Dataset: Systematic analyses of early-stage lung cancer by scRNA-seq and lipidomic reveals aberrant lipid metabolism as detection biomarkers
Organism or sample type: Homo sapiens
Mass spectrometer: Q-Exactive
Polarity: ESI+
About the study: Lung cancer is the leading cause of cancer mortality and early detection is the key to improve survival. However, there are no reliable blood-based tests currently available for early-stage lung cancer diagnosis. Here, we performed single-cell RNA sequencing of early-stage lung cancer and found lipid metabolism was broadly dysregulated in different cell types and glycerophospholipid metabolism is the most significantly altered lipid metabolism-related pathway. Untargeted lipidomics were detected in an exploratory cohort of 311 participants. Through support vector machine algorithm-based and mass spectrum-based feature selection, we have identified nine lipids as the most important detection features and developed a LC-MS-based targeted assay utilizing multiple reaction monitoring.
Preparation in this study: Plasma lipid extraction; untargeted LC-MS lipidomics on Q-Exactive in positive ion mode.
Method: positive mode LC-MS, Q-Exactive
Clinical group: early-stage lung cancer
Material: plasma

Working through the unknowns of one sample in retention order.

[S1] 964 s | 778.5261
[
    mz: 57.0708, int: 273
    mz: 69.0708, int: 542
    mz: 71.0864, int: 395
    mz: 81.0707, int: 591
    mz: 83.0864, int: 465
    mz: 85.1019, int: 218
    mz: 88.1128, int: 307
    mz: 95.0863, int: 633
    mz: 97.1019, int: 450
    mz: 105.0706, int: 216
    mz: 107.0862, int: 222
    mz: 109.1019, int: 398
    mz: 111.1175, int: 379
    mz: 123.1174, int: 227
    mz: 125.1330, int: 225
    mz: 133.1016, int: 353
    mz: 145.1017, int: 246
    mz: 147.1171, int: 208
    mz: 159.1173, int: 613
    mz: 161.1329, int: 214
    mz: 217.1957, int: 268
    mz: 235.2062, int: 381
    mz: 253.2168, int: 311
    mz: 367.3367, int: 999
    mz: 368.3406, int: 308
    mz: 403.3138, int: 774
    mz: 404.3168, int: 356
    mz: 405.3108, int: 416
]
Small ions: 161.1329 C12H17+, 159.1173 C12H15+, 147.1171 C11H15+, 145.1017 C11H13+, 133.1016 C10H13+, 125.1330 C9H17+, 123.1174 C9H15+, 111.1175 C8H15+, 109.1019 C8H13+, 107.0862 C8H11+, 105.0706 C8H9+, 97.1019 C7H13+, 95.0863 C7H11+, 88.1128 C5H14N+, 85.1019 C6H13+, 83.0864 C6H11+, 81.0707 C6H9+, 71.0864 C5H11+, 69.0708 C5H9+, 57.0708 C4H9+.

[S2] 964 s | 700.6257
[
    mz: 55.0188, int: 484 [C3H3O+]
    mz: 73.0292, int: 93 [C3H5O2+]
    mz: 89.0063, int: 479 [C3H5OS+]
    mz: 115.0218, int: 331 [C5H7OS+]
    mz: 143.0165, int: 999 [C6H7O2S+]
    mz: 161.0271, int: 92 [C6H9O3S+]
    mz: 413.3093, int: 481
    mz: 414.3132, int: 77
    mz: 683.6027, int: 104 [C42H83O4S+ (loss of NH3)]
]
Tentative composition C42H86NO4S+.
Chance of each structure for C42H82O4S [M+NH4]+: CC(C)CCCCCCCCCCCCCCCOC(=O)CCSCCC(=O)OCCCCCCCCCCCCCCCC(C)C 0.20 | octadecyl 3-(3-octadecoxy-3-oxopropyl)sulfanylpropanoate, CCCCCCCCCCCCCCCCCCOC(=O)CCSCCC(=O)OCCCCCCCCCCCCCCCCCC 0.11 | CCCCCCCCC(CCCCCCCC)COC(=O)CCSCCC(=O)OCC(CCCCCCCC)CCCCCCCC 0.07 | other 0.62

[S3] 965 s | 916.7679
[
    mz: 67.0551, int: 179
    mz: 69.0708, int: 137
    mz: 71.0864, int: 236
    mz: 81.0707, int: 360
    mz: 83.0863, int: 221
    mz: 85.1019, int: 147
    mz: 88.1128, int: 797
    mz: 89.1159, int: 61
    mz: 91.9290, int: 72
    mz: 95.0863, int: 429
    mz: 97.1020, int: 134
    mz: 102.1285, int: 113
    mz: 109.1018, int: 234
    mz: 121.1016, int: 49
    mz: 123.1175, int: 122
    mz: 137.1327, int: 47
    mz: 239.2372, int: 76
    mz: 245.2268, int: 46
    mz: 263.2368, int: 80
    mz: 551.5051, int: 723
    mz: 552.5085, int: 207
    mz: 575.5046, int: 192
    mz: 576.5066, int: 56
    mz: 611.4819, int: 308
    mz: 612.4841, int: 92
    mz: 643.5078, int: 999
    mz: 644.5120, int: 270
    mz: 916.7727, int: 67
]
Small ions: 123.1175 C9H15+, 109.1018 C8H13+, 102.1285 C6H16N+, 97.1020 C7H13+, 95.0863 C7H11+, 88.1128 C5H14N+, 85.1019 C6H13+, 83.0863 C6H11+, 81.0707 C6H9+, 71.0864 C5H11+, 69.0708 C5H9+, 67.0551 C5H7+.

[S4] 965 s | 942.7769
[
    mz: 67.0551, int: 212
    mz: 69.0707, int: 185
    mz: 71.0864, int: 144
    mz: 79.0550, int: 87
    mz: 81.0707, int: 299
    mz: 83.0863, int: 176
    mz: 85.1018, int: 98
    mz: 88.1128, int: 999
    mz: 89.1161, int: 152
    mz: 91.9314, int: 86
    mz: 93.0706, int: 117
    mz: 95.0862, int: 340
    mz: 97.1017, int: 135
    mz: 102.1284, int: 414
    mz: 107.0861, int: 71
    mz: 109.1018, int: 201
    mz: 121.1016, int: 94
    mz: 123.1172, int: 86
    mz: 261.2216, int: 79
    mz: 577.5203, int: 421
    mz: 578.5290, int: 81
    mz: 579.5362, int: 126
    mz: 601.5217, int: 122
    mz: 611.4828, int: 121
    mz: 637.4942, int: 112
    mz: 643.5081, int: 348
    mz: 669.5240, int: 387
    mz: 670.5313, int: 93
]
Small ions: 123.1172 C9H15+, 121.1016 C9H13+, 109.1018 C8H13+, 107.0861 C8H11+, 102.1284 C6H16N+, 97.1017 C7H13+, 95.0862 C7H11+, 93.0706 C7H9+, 88.1128 C5H14N+, 85.1018 C6H13+, 83.0863 C6H11+, 81.0707 C6H9+, 79.0550 C6H7+, 71.0864 C5H11+, 69.0707 C5H9+, 67.0551 C5H7+.

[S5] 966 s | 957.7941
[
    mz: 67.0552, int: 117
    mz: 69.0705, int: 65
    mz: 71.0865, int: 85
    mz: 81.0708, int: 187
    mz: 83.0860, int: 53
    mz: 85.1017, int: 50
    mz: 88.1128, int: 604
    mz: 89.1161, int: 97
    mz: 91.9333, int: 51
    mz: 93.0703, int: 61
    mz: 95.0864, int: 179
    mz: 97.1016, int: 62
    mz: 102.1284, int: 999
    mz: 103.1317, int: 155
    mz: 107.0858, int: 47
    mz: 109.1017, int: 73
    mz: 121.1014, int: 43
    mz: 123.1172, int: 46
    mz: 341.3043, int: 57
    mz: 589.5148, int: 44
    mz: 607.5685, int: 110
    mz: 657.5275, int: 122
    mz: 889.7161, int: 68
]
Tentative composition C61H106NaO6+. This ion alone may not settle the call. Some main peaks are unassigned, so the spectrum may be mixed.

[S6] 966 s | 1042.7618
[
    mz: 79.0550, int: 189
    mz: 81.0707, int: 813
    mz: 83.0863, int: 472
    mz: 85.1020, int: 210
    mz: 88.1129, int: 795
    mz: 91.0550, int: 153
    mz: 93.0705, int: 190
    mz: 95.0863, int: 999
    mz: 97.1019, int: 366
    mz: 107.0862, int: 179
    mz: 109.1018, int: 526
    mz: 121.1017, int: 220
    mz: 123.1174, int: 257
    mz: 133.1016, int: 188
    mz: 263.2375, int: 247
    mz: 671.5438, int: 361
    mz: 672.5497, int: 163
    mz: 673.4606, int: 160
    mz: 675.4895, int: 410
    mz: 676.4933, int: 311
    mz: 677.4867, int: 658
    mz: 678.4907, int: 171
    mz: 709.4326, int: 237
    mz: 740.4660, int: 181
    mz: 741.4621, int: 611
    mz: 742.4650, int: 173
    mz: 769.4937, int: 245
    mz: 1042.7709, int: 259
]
Small ions: 133.1016 C10H13+, 123.1174 C9H15+, 121.1017 C9H13+, 109.1018 C8H13+, 107.0862 C8H11+, 97.1019 C7H13+, 95.0863 C7H11+, 93.0705 C7H9+, 91.0550 C7H7+, 88.1129 C5H14N+, 85.1020 C6H13+, 83.0863 C6H11+, 81.0707 C6H9+, 79.0550 C6H7+.

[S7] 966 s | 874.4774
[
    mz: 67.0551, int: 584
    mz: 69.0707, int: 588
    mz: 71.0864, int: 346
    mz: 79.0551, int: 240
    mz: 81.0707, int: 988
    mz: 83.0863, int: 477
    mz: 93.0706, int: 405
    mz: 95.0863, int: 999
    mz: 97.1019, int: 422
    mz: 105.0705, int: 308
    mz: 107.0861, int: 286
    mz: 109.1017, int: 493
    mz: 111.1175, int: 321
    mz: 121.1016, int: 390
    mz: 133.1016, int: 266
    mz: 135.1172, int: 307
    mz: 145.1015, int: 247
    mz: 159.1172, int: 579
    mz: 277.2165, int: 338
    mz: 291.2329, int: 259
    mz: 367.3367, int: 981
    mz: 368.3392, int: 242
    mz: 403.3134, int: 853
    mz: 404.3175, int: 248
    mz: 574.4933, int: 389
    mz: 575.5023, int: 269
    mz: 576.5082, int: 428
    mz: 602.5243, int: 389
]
Small ions: 159.1172 C12H15+, 145.1015 C11H13+, 135.1172 C10H15+, 133.1016 C10H13+, 121.1016 C9H13+, 111.1175 C8H15+, 109.1017 C8H13+, 107.0861 C8H11+, 105.0705 C8H9+, 97.1019 C7H13+, 95.0863 C7H11+, 93.0706 C7H9+, 83.0863 C6H11+, 81.0707 C6H9+, 79.0551 C6H7+, 71.0864 C5H11+, 69.0707 C5H9+, 67.0551 C5H7+.

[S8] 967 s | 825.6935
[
    mz: 59.0614, int: 59
    mz: 67.0551, int: 84 [C5H7+]
    mz: 69.0708, int: 156 [C5H9+]
    mz: 71.0865, int: 95 [C5H11+]
    mz: 74.0974, int: 58
    mz: 79.0549, int: 40 [C6H7+]
    mz: 81.0708, int: 199 [C6H9+]
    mz: 83.0863, int: 98 [C6H11+]
    mz: 85.1019, int: 49 [C6H13+]
    mz: 88.1127, int: 147
    mz: 91.9309, int: 75
    mz: 93.0705, int: 50 [C7H9+]
    mz: 95.0862, int: 192 [C7H11+]
    mz: 97.1019, int: 76 [C7H13+]
    mz: 107.0861, int: 44 [C8H11+]
    mz: 109.1017, int: 99 [C8H13+]
    mz: 111.1176, int: 44 [C8H15+]
    mz: 121.1018, int: 73 [C9H13+]
    mz: 123.1172, int: 61 [C9H15+]
    mz: 135.1174, int: 40 [C10H15+]
    mz: 159.1172, int: 47 [C12H15+]
    mz: 184.0733, int: 57 [C9H12O4+•]
    mz: 367.3363, int: 85
    mz: 399.3625, int: 59
    mz: 403.3134, int: 85
    mz: 549.4899, int: 65
    mz: 571.4716, int: 39
    mz: 825.6956, int: 999 [C51H94NaO6+ precursor]
]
Tentative composition C51H94NaO6+.
